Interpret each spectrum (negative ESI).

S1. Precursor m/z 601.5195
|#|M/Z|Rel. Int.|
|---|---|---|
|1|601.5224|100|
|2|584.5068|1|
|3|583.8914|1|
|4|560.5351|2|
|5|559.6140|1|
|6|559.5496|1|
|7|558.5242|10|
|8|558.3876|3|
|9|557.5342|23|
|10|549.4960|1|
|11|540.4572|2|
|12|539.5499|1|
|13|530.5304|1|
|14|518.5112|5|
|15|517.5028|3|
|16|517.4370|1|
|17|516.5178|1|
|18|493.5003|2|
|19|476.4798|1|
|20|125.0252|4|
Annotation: Likely formula C39H70O4 ([M-H]-, ion C39H69O4-). A better scan would help confirm this. Confidence 0.91. tR 408 s. Energy setting: 20.
Possible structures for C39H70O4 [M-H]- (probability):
  0.18 CCCCCCCCCCCCCCCCCCCCCCCCCCCCCCCCC(=O)c1c(O)cc(O)cc1O (in silico)
  0.82 other
Peaks:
  125.0252 C6H5O3-
  493.5003 C33H65O2-
  517.5028 C35H65O2- loss of C4H4O2
  557.5342 C38H69O2- loss of CO2
  601.5224 C39H69O4- (precursor)

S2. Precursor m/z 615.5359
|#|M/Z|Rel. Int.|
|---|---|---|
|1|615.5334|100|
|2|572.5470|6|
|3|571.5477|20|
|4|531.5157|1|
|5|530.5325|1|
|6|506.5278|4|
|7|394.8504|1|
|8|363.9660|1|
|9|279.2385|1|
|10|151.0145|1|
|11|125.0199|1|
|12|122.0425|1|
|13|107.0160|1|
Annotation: Ion formula probably C40H71O4-. A better scan would help confirm this. Confidence 0.74. tR 423 s. Energy setting: 20.
Possible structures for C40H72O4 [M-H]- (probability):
  0.18 CC(CCCC(C)C1CCC(CCCC(C)CC(=O)O)C1)CCC(C)CCCC(C)C1CCC(C2CCC(CC(=O)O)C2)C1
  0.06 2,3-bis(octadec-1-enyl)but-2-enedioic acid, CCCCCCCCCCCCCCCCC=CC(C(=O)O)=C(C=CCCCCCCCCCCCCCCCC)C(=O)O
  0.76 other
Peaks:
  531.5157 C36H67O2- loss of C4H4O2
  571.5477 C39H71O2- loss of CO2
  615.5334 C40H71O4- (precursor)

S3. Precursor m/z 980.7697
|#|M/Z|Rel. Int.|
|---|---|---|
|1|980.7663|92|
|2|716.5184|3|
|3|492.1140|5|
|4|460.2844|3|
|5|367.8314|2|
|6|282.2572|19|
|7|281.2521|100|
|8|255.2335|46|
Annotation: Ion formula probably C57H107NO9P-. tR 375 s. Energy setting: 20.

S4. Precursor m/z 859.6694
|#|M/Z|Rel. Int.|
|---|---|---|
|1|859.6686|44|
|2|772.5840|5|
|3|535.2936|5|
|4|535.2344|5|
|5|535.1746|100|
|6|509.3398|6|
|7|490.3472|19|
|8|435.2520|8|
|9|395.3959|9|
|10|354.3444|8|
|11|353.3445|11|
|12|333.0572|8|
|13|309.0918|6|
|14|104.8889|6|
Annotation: Ion formula probably C52H91O9-. A better scan would help confirm this. Some main peaks are unassigned, so the spectrum may be mixed. tR 369 s. Energy setting: 20.

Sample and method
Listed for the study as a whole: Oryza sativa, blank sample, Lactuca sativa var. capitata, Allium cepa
MS platform: Waters Xevo G2 Q-Tof
Sample: tissue: bulb; organism: Allium cepa
Study: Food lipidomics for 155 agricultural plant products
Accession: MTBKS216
